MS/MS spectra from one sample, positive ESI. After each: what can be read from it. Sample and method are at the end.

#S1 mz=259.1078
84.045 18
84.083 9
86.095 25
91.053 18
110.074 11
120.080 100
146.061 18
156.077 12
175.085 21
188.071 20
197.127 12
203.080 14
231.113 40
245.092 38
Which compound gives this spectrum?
Ion C14H15N2O3+, likely [M+H]+ of C14H14N2O3; structure open. This scan alone may not settle the call. Retention 71 s.
Peak assignments: m/z 84.045 C4H6NO+ | m/z 120.080 C8H10N+ | m/z 188.071 C11H10NO2+ | m/z 231.113 C13H15N2O2+ | m/z 245.092 C13H13N2O3+

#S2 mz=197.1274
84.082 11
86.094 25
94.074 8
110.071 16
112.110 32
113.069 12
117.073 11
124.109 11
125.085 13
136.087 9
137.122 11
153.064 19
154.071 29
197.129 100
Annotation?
Ion formula probably C10H17N2O2+. This scan alone may not settle the call. Some main peaks are unassigned, so the spectrum may be mixed. Retention 68 s.

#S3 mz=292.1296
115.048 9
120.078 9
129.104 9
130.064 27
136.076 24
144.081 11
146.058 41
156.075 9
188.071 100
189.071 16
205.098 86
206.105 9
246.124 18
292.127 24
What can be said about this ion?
[M+H]+ of C14H17N3O4; probably NC(CO)C(=O)NC(Cc1c[nH]c2ccccc12)C(=O)O or a near isomer. Likely class: Carboxylic acids and derivatives. Retention 72 s.
Peak assignments: m/z 136.076 C8H10NO+ | m/z 144.081 C10H10N+ | m/z 188.071 C11H10NO2+ | m/z 205.098 C11H13N2O2+ | m/z 246.124 C13H16N3O2+ | m/z 292.127 C14H18N3O4+ precursor
Candidates for C14H17N3O4 [M+H]+, with the chance of each: 0.72 NC(CO)C(=O)NC(Cc1c[nH]c2ccccc12)C(=O)O | 0.04 NC(COC(=O)C(N)Cc1c[nH]c2ccccc12)C(=O)O | 0.24 none of these

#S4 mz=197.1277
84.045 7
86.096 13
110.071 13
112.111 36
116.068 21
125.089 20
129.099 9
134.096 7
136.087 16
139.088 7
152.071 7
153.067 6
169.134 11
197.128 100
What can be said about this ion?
Ion formula probably C10H17N2O2+. This scan alone may not settle the call. Retention 69 s.

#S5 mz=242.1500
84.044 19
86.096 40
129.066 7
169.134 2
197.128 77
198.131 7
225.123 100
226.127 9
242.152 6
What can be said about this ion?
Tentatively CC(C)CC1NC(=O)C(CCC(N)=O)NC1=O or a related isomer (C11H19N3O3, [M+H]+). Retention 66 s.
Peak assignments: m/z 84.044 C4H6NO+ | m/z 86.096 C5H12N+ | m/z 129.066 C5H9N2O2+ | m/z 197.128 C10H17N2O2+ | m/z 225.123 C11H17N2O3+ | m/z 242.152 C11H20N3O3+ precursor
Candidates for C11H19N3O3 [M+H]+, with the chance of each: 0.63 CC(C)CC1NC(=O)C(CCC(N)=O)NC1=O | 0.03 3-(5-butan-2-yl-3,6-dioxopiperazin-2-yl)propanamide, CCC(C)C1NC(=O)C(CCC(N)=O)NC1=O (in silico) | 0.34 none of these

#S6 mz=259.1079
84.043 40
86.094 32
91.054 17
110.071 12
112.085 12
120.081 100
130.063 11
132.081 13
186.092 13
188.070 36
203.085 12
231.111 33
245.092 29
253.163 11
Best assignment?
Ion formula probably C14H15N2O3+. Retention 73 s.
Peak assignments: m/z 91.054 C7H7+ | m/z 120.081 C8H10N+ | m/z 132.081 C9H10N+ | m/z 186.092 C12H12NO+ | m/z 188.070 C11H10NO2+ | m/z 245.092 C13H13N2O3+

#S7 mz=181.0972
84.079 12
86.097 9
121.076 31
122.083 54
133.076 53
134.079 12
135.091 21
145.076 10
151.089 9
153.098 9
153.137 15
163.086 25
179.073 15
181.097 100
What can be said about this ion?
The ion is C9H13N2O2+. Retention 65 s.

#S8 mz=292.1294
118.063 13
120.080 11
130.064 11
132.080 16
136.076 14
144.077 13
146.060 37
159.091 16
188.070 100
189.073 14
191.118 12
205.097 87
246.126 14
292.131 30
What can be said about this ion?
[M+H]+ of C14H17N3O4; probably NC(CO)C(=O)NC(Cc1c[nH]c2ccccc12)C(=O)O or a near isomer. Retention 75 s.
Peak assignments: m/z 130.064 C9H8N+ | m/z 136.076 C8H10NO+ | m/z 144.077 C5H10N3O2+ | m/z 146.060 C9H8NO+ | m/z 159.091 C10H11N2+ | m/z 188.070 C11H10NO2+ | m/z 191.118 C11H15N2O+ | m/z 205.097 C11H13N2O2+ | m/z 292.131 C14H18N3O4+ precursor
Candidates for C14H17N3O4 [M+H]+, with the chance of each: 0.73 NC(CO)C(=O)NC(Cc1c[nH]c2ccccc12)C(=O)O | 0.04 NC(COC(=O)C(N)Cc1c[nH]c2ccccc12)C(=O)O | 0.23 none of these

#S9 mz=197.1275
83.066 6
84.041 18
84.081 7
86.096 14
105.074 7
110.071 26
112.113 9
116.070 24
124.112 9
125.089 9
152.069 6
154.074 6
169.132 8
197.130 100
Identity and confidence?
The ion is C10H17N2O2+. This scan alone may not settle the call. Retention 67 s.

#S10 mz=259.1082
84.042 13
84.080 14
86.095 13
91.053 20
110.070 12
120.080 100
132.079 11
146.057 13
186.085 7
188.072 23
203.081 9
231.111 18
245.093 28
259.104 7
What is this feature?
Ion formula probably C14H15N2O3+. This scan alone may not settle the call. Retention 72 s.

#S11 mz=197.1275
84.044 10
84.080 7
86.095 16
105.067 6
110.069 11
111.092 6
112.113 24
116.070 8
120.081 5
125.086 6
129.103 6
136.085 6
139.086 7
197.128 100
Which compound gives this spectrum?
The ion is C10H17N2O2+. This scan alone may not settle the call. Retention 66 s.

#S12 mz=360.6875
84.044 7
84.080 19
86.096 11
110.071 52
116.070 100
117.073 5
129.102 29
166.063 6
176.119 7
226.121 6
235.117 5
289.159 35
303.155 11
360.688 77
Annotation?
Low-mass fragments fit 116.070 C5H10NO2+, 110.071 C5H8N3+, 86.096 C5H12N+, 84.080 C5H10N+, 84.044 C4H6NO+. Retention 74 s.

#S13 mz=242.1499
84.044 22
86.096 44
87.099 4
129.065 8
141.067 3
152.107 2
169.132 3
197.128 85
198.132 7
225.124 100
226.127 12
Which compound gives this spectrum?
Tentatively CC(C)CC1NC(=O)C(CCC(N)=O)NC1=O or a related isomer (C11H19N3O3, [M+H]+). Retention 67 s.
Peak assignments: m/z 84.044 C4H6NO+ | m/z 86.096 C5H12N+ | m/z 197.128 C10H17N2O2+ | m/z 225.124 C11H17N2O3+
Candidates for C11H19N3O3 [M+H]+, with the chance of each: 0.63 CC(C)CC1NC(=O)C(CCC(N)=O)NC1=O | 0.03 3-(5-butan-2-yl-3,6-dioxopiperazin-2-yl)propanamide, CCC(C)C1NC(=O)C(CCC(N)=O)NC1=O (in silico) | 0.34 none of these

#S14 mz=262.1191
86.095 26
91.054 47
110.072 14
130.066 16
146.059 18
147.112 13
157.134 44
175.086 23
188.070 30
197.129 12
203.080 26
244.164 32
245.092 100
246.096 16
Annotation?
Ion C13H16N3O3+, likely [M+H]+ of C13H15N3O3; structure open. This scan alone may not settle the call. Retention 71 s.
Peak assignments: m/z 91.054 C7H7+ | m/z 110.072 C5H8N3+ | m/z 175.086 C10H11N2O+ | m/z 188.070 C11H10NO2+ | m/z 245.092 C13H13N2O3+

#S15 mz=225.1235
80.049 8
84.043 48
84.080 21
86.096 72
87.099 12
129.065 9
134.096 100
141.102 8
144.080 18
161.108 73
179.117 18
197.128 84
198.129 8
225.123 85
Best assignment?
Ion C11H17N2O3+, likely [M+H]+ of C11H16N2O3; structure open. Retention 70 s.
Peak assignments: m/z 80.049 C5H6N+ | m/z 86.096 C5H12N+ | m/z 134.096 C9H12N+ | m/z 141.102 C7H13N2O+ | m/z 161.108 C10H13N2+ | m/z 197.128 C10H17N2O2+ | m/z 225.123 C11H17N2O3+ precursor

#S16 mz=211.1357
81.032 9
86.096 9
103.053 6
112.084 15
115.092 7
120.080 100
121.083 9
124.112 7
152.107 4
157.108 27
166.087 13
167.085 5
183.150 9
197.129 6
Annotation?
Unknown. Retention 72 s.

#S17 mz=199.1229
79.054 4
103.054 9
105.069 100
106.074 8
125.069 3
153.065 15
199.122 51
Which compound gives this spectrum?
Ion C13H15N2+, likely [M+H]+ of C13H14N2; structure open. This scan alone may not settle the call. Retention 75 s.
Peak assignments: m/z 103.054 C8H7+ | m/z 105.069 C8H9+ | m/z 199.122 C13H15N2+ precursor
Candidates for C13H14N2 [M+H]+, with the chance of each: 0.11 N-(2-ethylphenyl)-1-(1H-pyrrol-2-yl)methanimine, CCc1ccccc1N=Cc1ccc[nH]1 | 0.09 1-[(3-methylphenyl)methyl]pyridin-4-imine, Cc1cccc(Cn2ccc(=N)cc2)c1 | 0.09 1-[(2-methylphenyl)methyl]pyridin-4-imine, Cc1ccccc1Cn1ccc(=N)cc1 | 0.71 none of these

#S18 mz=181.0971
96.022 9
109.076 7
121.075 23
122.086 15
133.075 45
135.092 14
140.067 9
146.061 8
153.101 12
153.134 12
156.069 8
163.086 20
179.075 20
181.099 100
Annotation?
Mass differences fit H2O to 163.086, H2O + NH3 to 146.061, CH2O2 to 135.092, C2H4O2 to 121.075. Low-mass fragments fit 133.075 C8H9N2+, 109.076 C6H9N2+. Retention 66 s.

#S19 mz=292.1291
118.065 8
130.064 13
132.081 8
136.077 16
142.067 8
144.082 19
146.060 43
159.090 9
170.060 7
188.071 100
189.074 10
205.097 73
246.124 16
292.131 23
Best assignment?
[M+H]+ of C14H17N3O4; probably NC(CO)C(=O)NC(Cc1c[nH]c2ccccc12)C(=O)O or a near isomer. Retention 74 s.
Peak assignments: m/z 118.065 C8H8N+ | m/z 132.081 C9H10N+ | m/z 146.060 C9H8NO+ | m/z 170.060 C11H8NO+ | m/z 188.071 C11H10NO2+ | m/z 205.097 C11H13N2O2+ | m/z 246.124 C13H16N3O2+ | m/z 292.131 C14H18N3O4+ precursor
Candidates for C14H17N3O4 [M+H]+, with the chance of each: 0.73 NC(CO)C(=O)NC(Cc1c[nH]c2ccccc12)C(=O)O | 0.04 NC(COC(=O)C(N)Cc1c[nH]c2ccccc12)C(=O)O | 0.23 none of these

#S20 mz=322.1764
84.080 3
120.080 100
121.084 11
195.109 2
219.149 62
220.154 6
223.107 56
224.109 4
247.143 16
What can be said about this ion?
[M+H]+ of C16H23N3O4; probably Val-Phe-Gly, CC(C)C(N)C(=O)NC(Cc1ccccc1)C(=O)NCC(=O)O or a near isomer. Retention 68 s.
Peak assignments: m/z 120.080 C8H10N+ | m/z 219.149 C13H19N2O+ | m/z 223.107 C11H15N2O3+ | m/z 247.143 C14H19N2O2+
Candidates for C16H23N3O4 [M+H]+, with the chance of each: 0.79 Val-Phe-Gly, CC(C)C(N)C(=O)NC(Cc1ccccc1)C(=O)NCC(=O)O | 0.21 none of these

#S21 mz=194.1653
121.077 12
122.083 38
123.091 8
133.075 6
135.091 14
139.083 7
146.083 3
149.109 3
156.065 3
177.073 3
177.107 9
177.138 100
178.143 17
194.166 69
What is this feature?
Ion C11H20N3+, likely [M+H]+ of C11H19N3; structure open. Retention 75 s.
Peak assignments: m/z 121.077 C7H9N2+ | m/z 122.083 C7H10N2+• | m/z 123.091 C7H11N2+ | m/z 135.091 C8H11N2+ | m/z 177.138 C11H17N2+ | m/z 194.166 C11H20N3+ precursor

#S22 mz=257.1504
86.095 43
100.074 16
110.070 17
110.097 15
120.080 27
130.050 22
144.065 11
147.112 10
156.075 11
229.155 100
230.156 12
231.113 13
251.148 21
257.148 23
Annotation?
Ion C12H21N2O4+, likely [M+H]+ of C12H20N2O4; structure open. This scan alone may not settle the call. Retention 68 s.
Peak assignments: m/z 110.097 C7H12N+ | m/z 120.080 C8H10N+ | m/z 130.050 C5H8NO3+ | m/z 144.065 C6H10NO3+ | m/z 229.155 C11H21N2O3+ | m/z 257.148 C12H21N2O4+ precursor

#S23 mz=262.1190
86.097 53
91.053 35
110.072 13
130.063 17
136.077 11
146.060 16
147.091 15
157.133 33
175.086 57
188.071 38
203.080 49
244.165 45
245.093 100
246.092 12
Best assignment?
Tentatively Glycyl-tryptophan, NCC(=O)NC(Cc1c[nH]c2ccccc12)C(=O)O or a related isomer (C13H15N3O3, [M+H]+). Retention 70 s.
Peak assignments: m/z 86.097 C5H12N+ | m/z 91.053 C7H7+ | m/z 110.072 C5H8N3+ | m/z 146.060 C9H8NO+ | m/z 175.086 C10H11N2O+ | m/z 188.071 C11H10NO2+ | m/z 245.093 C13H13N2O3+
Candidates for C13H15N3O3 [M+H]+, with the chance of each: 0.25 Glycyl-tryptophan, NCC(=O)NC(Cc1c[nH]c2ccccc12)C(=O)O | 0.06 Trp-gly, NC(Cc1c[nH]c2ccccc12)C(=O)NCC(=O)O | 0.69 none of these

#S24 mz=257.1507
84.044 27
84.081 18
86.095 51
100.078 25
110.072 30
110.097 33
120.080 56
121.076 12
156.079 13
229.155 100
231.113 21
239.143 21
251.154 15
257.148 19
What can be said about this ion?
Ion C12H21N2O4+, likely [M+H]+ of C12H20N2O4; structure open. This scan alone may not settle the call. Retention 70 s.
Peak assignments: m/z 84.044 C4H6NO+ | m/z 84.081 C5H10N+ | m/z 110.097 C7H12N+ | m/z 120.080 C8H10N+ | m/z 121.076 C7H9N2+ | m/z 229.155 C11H21N2O3+ | m/z 257.148 C12H21N2O4+ precursor

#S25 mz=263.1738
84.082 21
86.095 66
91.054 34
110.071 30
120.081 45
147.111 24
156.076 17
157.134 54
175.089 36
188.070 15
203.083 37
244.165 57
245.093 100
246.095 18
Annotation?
Low-mass fragments fit 157.134 C8H17N2O+, 120.081 C8H10N+, 91.054 C7H7+. Retention 75 s.

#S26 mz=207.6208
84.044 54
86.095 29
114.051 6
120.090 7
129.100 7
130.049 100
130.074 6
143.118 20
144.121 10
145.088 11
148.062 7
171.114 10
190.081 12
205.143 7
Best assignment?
Unassigned. Retention 65 s.

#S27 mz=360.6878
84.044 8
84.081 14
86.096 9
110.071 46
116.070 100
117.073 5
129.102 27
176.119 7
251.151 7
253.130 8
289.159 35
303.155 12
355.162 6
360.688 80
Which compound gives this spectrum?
Low-mass fragments fit 116.070 C5H10NO2+, 110.071 C5H8N3+, 86.096 C5H12N+, 84.081 C5H10N+, 84.044 C4H6NO+. Retention 75 s.

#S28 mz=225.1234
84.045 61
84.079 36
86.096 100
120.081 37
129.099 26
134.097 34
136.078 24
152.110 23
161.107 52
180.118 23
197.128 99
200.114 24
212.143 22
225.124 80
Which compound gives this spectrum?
Ion C11H17N2O3+, likely [M+H]+ of C11H16N2O3; structure open. Retention 74 s.

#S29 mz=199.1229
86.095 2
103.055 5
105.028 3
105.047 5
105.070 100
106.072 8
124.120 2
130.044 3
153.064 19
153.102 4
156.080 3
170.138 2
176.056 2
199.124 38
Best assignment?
Ion C13H15N2+, likely [M+H]+ of C13H14N2; structure open. This scan alone may not settle the call. Retention 74 s.
Peak assignments: m/z 103.055 C8H7+ | m/z 105.070 C8H9+ | m/z 199.124 C13H15N2+ precursor

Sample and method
Species named by the depositors: Escherichia coli
MS platform: maXis 4G
Study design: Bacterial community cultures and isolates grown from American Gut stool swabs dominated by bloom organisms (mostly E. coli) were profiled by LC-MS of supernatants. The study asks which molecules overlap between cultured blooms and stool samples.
Medium: tryptic soy broth
Extract: solid-phase extraction, methanol eluate
Material: culture supernatant
Project: AMG Bloom Attack
MassIVE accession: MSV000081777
